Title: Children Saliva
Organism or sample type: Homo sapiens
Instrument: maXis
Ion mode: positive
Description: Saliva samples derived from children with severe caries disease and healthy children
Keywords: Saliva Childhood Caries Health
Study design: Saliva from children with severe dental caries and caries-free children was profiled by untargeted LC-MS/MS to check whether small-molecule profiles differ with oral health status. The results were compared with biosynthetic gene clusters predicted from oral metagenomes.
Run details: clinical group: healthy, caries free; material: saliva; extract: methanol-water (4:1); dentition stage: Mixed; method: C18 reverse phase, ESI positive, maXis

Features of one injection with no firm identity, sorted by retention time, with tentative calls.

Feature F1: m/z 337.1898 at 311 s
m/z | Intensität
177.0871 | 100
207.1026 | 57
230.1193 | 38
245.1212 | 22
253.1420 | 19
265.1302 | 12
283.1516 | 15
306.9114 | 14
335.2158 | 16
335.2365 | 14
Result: Ion formula probably C21H25N2O2+. A better scan would help confirm this. Some main peaks are unassigned, so the spectrum may be mixed.

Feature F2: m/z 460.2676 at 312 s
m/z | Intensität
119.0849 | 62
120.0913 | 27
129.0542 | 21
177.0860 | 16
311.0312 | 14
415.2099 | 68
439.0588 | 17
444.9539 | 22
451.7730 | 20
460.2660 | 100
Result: Neutral losses: C2H7N to 415.2099. Small ions: 119.0849 C9H11+. Formula: undetermined. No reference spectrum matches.

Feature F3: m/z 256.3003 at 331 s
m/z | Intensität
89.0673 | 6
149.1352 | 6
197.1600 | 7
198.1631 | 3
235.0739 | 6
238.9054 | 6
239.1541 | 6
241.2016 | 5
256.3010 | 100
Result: Ion formula probably C17H38N+.

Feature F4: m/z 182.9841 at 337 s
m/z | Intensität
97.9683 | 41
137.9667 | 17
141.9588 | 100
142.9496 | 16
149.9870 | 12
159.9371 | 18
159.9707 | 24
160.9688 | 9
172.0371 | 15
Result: Likely inorganic or metal-containing ion. A better scan would help confirm this. Estimated probability 0.76.

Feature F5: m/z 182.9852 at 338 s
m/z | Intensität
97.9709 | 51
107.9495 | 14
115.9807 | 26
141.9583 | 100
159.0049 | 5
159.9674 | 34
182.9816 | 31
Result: Likely inorganic or metal-containing ion. Estimated probability 0.80.

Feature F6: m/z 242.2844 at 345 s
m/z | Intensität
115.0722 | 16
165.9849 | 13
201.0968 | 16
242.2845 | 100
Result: Ion formula C16H36N+; adduct and structure open.

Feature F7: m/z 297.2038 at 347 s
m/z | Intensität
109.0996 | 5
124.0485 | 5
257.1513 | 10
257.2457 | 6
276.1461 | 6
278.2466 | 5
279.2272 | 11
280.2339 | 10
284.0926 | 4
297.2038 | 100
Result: Ion formula C15H30NaO4+; adduct and structure open. Another ion of the same compound would help confirm this.

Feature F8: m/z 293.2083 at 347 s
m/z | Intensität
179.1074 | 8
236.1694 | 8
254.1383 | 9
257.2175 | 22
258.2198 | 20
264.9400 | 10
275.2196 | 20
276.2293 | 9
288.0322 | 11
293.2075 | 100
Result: Ion formula probably C16H30NaO3+. Another ion of the same compound would help confirm this.

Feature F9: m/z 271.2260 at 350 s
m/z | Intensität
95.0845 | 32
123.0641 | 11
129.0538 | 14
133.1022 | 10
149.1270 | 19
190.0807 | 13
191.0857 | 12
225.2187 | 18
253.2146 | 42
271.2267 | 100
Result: Ion formula probably C16H31O3+. Estimated probability 0.64.
Candidates for C16H30O3 [M+H]+, with the chance of each: 8-Oxohexadecanoic acid, CCCCCCCCC(=O)CCCCCCC(=O)O, p=0.12; 5-Oxohexadecanoic acid, CCCCCCCCCCCC(=O)CCCC(=O)O, p=0.06; 9-Oxohexadecanoic acid, CCCCCCCC(=O)CCCCCCCC(=O)O, p=0.06; 7-Keto palmitic acid, CCCCCCCCCC(=O)CCCCCC(=O)O, p=0.03; not listed, p=0.73
Peak assignments: 95.0845 C7H11+; 129.0538 C6H9O3+; 253.2146 C16H29O2+; 271.2267 C16H31O3+ (precursor)

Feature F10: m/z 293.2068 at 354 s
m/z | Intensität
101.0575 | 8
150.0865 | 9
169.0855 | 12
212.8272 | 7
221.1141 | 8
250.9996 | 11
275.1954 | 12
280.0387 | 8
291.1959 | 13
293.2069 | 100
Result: Ion formula probably C16H30NaO3+. Another ion of the same compound would help confirm this.

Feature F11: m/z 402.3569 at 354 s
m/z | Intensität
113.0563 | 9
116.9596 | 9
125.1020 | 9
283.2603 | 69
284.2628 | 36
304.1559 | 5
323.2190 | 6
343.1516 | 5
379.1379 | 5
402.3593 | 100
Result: Ion formula C23H48NO4+; adduct and structure open. A better scan would help confirm this. Some main peaks are unassigned, so the spectrum may be mixed.

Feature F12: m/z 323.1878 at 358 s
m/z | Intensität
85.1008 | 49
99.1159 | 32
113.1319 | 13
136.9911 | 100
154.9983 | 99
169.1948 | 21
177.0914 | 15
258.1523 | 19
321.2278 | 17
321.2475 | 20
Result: Small ions: 169.1948 C12H25+, 113.1319 C8H17+, 99.1159 C7H15+, 85.1008 C6H13+. Tentative formulas, best first: C15H31O5S+ 0.10. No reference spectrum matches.

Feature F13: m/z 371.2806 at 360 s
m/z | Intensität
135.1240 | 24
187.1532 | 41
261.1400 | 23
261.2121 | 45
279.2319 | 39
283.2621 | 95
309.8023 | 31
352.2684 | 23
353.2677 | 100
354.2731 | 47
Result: Ion formula probably C21H39O5+. A better scan would help confirm this.

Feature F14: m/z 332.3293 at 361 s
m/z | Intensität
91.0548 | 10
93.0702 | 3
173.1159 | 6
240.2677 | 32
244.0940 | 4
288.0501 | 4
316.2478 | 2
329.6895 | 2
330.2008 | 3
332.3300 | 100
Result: [M]+ of C23H42N; a weak lead is Benzyl-dimethyl-tetradecylammonium, CCCCCCCCCCCCCC[N+](C)(C)Cc1ccccc1 or something close to it. Likely class: Benzene and substituted derivatives. A better scan would help confirm this. Estimated probability 0.58.
Candidates, with the chance of each: Benzyl-dimethyl-tetradecylammonium, CCCCCCCCCCCCCC[N+](C)(C)Cc1ccccc1 as [M]+, p=0.58; N-benzylhexadecan-1-amine, CCCCCCCCCCCCCCCCNCc1ccccc1 as [M+H]+, p=0.04; Piptamine(antibiotic), CCCCCCCCCCCCCCCN(C)Cc1ccccc1 as [M+H]+, p=0.03; not listed, p=0.35
Peak assignments: 91.0548 C7H7+; 93.0702 C7H9+; 240.2677 C16H34N+; 332.3300 C23H42N+ (precursor)

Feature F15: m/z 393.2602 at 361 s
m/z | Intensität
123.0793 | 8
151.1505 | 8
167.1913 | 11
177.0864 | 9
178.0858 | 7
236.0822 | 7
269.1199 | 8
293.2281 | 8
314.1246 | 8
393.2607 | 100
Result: Ion formula probably C21H38NaO5+. Another ion of the same compound would help confirm this.

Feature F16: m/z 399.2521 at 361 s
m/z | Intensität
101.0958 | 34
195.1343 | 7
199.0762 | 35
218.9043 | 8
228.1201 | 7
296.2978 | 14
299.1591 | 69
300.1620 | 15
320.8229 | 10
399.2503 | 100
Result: Ion formula C18H40O7P+; adduct and structure open. A better scan would help confirm this.

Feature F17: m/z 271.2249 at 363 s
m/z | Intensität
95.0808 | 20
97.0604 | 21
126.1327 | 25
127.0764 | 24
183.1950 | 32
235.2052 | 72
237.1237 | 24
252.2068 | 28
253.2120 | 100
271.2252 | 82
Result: Ion formula probably C16H31O3+. A better scan would help confirm this.

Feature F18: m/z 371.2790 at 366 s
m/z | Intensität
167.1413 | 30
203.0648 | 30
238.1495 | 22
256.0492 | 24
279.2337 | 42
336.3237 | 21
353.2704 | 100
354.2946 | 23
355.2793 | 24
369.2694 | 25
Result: Ion formula probably C21H39O5+. Some main peaks are unassigned, so the spectrum may be mixed.

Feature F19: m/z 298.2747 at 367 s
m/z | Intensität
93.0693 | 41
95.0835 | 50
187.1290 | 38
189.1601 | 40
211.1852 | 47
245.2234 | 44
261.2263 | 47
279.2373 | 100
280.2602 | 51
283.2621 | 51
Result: Ion formula C18H36NO2+; adduct and structure open.

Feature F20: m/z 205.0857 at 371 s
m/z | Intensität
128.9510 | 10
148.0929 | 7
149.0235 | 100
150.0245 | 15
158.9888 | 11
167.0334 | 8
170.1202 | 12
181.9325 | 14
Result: Ion formula C12H13O3+; adduct and structure open. Estimated probability 0.97.
Candidates for C12H14O4 [M+H-H2O]+, with the chance of each: Diethyl phthalate, CCOC(=O)c1ccccc1C(=O)OCC, p=0.30; not listed, p=0.70
Peak assignments: 149.0235 C8H5O3+

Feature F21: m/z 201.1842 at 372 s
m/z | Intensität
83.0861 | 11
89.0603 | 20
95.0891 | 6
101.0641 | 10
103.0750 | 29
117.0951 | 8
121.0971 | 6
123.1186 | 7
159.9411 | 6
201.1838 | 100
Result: Ion formula C12H25O2+; adduct and structure open. A better scan would help confirm this.

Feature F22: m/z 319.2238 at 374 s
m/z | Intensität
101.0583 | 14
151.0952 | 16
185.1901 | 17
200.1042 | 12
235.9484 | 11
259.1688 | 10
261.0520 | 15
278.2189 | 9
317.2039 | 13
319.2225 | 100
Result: Ion formula C18H32NaO3+; adduct and structure open. Another ion of the same compound would help confirm this.

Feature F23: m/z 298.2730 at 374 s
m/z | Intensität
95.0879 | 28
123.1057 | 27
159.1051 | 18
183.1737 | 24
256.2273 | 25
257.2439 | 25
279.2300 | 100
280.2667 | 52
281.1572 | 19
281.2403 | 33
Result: Ion formula C18H36NO2+; adduct and structure open. A better scan would help confirm this. Some main peaks are unassigned, so the spectrum may be mixed.

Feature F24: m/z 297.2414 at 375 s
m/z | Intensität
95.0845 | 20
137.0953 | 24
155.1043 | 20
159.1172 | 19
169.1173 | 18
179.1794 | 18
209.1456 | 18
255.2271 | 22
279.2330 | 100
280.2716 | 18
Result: Ion formula probably C18H33O3+.

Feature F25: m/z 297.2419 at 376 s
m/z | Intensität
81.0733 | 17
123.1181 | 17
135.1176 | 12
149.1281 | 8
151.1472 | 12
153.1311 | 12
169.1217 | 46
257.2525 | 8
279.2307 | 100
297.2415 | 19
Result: C18H33O3+; most likely C18H32O3 as [M+H]+. No structure assigned. Estimated probability 0.89.
Peak assignments: 135.1176 C10H15+; 151.1472 C11H19+; 169.1217 C10H17O2+; 279.2307 C18H31O2+; 297.2415 C18H33O3+ (precursor)

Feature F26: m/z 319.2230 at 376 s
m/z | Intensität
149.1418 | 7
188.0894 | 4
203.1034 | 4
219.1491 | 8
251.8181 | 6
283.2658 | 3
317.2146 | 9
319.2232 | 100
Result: Ion formula probably C18H32NaO3+. Another ion of the same compound would help confirm this.

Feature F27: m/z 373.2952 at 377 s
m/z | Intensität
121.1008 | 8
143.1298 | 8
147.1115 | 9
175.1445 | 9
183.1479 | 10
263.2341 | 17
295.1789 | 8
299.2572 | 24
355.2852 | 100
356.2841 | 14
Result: C21H41O5+; most likely C21H40O5 as [M+H]+. No structure assigned. Estimated probability 0.76.
Peak assignments: 121.1008 C9H13+; 299.2572 C18H35O3+; 355.2852 C21H39O4+

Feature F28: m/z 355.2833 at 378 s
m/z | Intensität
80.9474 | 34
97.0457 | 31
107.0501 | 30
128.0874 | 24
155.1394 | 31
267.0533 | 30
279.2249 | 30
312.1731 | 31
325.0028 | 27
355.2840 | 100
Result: Ion formula probably C21H39O4+. A better scan would help confirm this. Some main peaks are unassigned, so the spectrum may be mixed.

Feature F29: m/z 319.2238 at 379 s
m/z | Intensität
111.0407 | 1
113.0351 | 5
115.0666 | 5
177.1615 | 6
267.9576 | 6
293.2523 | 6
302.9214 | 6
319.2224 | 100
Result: Ion formula C18H32NaO3+; adduct and structure open. Another ion of the same compound would help confirm this.

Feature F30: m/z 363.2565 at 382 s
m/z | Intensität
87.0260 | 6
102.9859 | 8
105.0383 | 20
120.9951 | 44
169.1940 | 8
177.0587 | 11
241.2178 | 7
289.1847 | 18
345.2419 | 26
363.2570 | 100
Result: Small ions: 169.1940 C12H25+. Formula: undetermined. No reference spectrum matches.

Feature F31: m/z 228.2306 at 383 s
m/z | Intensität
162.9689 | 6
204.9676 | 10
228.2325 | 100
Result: Ion formula probably C14H30NO+. A better scan would help confirm this.

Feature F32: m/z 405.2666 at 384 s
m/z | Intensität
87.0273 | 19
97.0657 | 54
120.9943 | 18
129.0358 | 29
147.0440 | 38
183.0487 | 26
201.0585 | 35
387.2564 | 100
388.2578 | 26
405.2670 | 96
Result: Neutral losses: H2O to 387.2564. Small ions: 97.0657 C6H9O+. Tentative formulas, best first: C21H41O5S+ 0.27. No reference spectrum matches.

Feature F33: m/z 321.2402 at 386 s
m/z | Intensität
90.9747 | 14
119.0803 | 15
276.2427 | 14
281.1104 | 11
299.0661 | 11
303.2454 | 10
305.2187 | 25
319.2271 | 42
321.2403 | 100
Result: Ion formula C18H34NaO3+; adduct and structure open. Another ion of the same compound would help confirm this.

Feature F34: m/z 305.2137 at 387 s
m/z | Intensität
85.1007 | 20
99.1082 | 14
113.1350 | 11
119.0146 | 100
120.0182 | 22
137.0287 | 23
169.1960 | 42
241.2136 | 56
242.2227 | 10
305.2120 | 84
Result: Ion formula probably C16H33O3S+. A better scan would help confirm this. Some main peaks are unassigned, so the spectrum may be mixed.
